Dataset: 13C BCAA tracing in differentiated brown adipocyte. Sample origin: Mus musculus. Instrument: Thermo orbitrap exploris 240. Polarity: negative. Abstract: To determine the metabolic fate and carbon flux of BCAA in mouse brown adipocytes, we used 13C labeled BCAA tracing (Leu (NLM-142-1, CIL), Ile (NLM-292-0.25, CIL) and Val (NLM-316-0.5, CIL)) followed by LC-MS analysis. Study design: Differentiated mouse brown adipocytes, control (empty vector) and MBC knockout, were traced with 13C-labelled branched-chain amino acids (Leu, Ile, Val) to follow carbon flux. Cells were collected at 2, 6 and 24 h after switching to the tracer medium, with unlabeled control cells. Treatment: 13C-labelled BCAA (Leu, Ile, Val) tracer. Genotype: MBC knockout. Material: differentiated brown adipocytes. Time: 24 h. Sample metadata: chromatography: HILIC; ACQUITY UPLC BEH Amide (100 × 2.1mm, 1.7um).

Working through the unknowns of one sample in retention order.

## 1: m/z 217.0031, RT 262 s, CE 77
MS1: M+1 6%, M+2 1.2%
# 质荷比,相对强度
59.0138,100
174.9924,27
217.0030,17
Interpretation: Neutral losses: C2H2O to 174.9924. Small ions: 59.0138 C2H3O2-.

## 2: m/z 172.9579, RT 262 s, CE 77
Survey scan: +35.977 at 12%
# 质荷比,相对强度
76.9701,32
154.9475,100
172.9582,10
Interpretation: Likely inorganic or metal-containing ion. Confidence 0.80.

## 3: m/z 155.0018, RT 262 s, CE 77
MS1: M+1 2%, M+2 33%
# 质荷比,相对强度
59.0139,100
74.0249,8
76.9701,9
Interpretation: Tentative composition C3H7O5S-. A better scan would help confirm this. Confidence 0.72.
Assigned peaks: 76.9701 = CHO2S- (C2H6O3 lost); 59.0139 = C2H3O2- (CH4O3S lost)

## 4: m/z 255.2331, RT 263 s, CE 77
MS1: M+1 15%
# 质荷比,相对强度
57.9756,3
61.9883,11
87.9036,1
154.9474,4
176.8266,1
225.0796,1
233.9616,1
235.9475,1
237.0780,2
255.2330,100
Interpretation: Tentative composition C16H31O2-.

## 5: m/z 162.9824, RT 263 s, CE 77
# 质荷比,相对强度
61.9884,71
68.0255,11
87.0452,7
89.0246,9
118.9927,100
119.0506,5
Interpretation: Tentative composition C3F5O2-. A better scan would help confirm this. Confidence 0.84. The spectrum may be mixed.
Assigned peaks: 118.9927 = C2F5- (CO2 lost)

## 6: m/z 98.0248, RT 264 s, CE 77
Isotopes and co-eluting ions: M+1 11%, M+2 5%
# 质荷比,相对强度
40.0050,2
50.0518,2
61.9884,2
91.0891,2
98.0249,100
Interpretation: Tentative composition C4H4NO2-.

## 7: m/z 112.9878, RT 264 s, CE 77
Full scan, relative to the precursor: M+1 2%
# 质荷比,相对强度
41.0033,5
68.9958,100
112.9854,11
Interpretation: Likely formula C4H2O4 ([M-H]-, ion C4HO4-).

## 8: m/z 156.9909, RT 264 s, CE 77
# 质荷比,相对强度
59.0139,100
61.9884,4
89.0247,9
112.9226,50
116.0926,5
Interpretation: Neutral losses: H3PO4 to 59.0139. Small ions: 89.0247 C3H5O3-, 59.0139 C2H3O2-. The spectrum may be mixed.

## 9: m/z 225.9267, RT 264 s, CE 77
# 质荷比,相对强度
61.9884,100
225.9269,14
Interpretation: Candidate ion formulas, none certain: C3H2BrFN3O3-, score 1.00.

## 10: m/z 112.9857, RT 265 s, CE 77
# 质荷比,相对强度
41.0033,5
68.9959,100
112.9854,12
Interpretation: Likely Trifluoroacetic acid, O=C(O)C(F)(F)F (C2HF3O2, [M-H]-). Confidence 0.82.
Structure candidates for C2HF3O2 [M-H]-, most likely first: Trifluoroacetic acid, O=C(O)C(F)(F)F, p=0.82; other, p=0.18
Assigned peaks: 112.9854 = precursor; 68.9959 = CF3- (CO2 lost)

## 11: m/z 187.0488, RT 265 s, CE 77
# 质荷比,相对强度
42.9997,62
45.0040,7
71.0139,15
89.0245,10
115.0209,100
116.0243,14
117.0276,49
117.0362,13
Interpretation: Small ions: 71.0139 C3H3O2-. The spectrum may be mixed.

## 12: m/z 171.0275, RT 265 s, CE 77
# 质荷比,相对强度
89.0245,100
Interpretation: Likely formula C4H8O3 ([M-H+HCOONa]-, ion C5H8NaO5-). Another ion of the same compound would help confirm this. Confidence 0.81.
Assigned peaks: 89.0245 = C3H5O3- (C2H3NaO2 lost)

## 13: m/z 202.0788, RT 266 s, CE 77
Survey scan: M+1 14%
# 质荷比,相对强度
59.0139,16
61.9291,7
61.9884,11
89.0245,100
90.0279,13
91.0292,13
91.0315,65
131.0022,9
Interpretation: No confident match or formula.

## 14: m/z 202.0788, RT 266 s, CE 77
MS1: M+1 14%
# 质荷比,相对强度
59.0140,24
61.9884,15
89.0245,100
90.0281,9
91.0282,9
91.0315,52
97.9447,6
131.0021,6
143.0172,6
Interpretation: Unassigned.

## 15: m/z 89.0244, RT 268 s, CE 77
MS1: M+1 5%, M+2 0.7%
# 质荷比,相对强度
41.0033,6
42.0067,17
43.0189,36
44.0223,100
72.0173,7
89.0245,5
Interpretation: Ion formula C3H5O3-; adduct and structure open. Much of the strong signal is not assigned to this ion.

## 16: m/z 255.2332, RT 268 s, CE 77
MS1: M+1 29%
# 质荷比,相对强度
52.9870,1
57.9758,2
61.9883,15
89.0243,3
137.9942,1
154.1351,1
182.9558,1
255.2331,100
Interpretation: Ion formula C16H31O2-; adduct and structure open. A better scan would help confirm this.

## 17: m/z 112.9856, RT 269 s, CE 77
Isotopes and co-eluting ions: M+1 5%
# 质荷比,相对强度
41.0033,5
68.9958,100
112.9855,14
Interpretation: Likely Trifluoroacetic acid, O=C(O)C(F)(F)F (C2HF3O2, [M-H]-). Confidence 0.82.
Structure candidates for C2HF3O2 [M-H]-, most likely first: Trifluoroacetic acid, O=C(O)C(F)(F)F, p=0.82; other, p=0.18
Assigned peaks: 112.9855 = precursor; 68.9958 = CF3- (CO2 lost)

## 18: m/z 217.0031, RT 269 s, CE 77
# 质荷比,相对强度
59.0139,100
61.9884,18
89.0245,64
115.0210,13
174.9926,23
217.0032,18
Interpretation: Neutral losses: C2H2O to 174.9926. Small ions: 89.0245 C3H5O3-, 59.0139 C2H3O2-. Candidate ion formulas, none certain: C4H11O6P2-, score 0.29.

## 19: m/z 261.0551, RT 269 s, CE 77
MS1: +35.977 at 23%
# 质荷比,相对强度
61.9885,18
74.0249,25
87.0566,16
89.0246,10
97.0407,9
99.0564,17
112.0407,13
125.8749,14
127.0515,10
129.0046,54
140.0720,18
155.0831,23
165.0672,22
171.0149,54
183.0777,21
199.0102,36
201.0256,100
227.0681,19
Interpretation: Ion formula C9H13N2O5S-; adduct and structure open. Much of the strong signal is not assigned to this ion.

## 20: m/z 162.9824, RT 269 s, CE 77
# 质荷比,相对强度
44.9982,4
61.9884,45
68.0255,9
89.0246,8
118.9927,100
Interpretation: Tentative composition C3F5O2-. Confidence 0.87.
Assigned peaks: 118.9927 = C2F5- (CO2 lost)

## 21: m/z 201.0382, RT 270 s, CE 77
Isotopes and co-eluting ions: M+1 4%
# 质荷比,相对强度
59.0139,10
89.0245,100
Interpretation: Likely formula C6H12O6 ([M+Na-2H]-, ion C6H10NaO6-). Another ion of the same compound would help confirm this. Confidence 0.88.
Assigned peaks: 89.0245 = C3H5O3-; 59.0139 = C2H3O2-

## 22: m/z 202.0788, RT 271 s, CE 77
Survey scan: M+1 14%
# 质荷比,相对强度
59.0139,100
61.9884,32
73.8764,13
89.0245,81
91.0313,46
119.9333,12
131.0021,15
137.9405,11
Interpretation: Not annotated.

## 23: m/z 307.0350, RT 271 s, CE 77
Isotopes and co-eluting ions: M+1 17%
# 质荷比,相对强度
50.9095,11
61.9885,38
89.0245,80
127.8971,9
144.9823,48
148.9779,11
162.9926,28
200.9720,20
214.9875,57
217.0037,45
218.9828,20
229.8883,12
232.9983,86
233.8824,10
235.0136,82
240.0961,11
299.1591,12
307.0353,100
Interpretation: Neutral losses: C6H10O5 to 144.9823. Small ions: 89.0245 C3H5O3-.

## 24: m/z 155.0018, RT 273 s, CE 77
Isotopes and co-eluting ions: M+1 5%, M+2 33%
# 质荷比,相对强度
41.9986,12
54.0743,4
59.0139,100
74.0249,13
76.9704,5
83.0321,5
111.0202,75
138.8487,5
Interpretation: Tentative composition C3H7O5S-. A better scan would help confirm this.

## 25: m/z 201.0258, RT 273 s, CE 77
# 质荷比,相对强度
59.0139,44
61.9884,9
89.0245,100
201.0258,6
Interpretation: Candidate ion formulas, none certain: C5H13O4S2-, score 0.51. If C5H13O4S2-: fragments: 89.0245 C3H5O3-, 59.0139 C2H3O2-. The spectrum may be mixed.
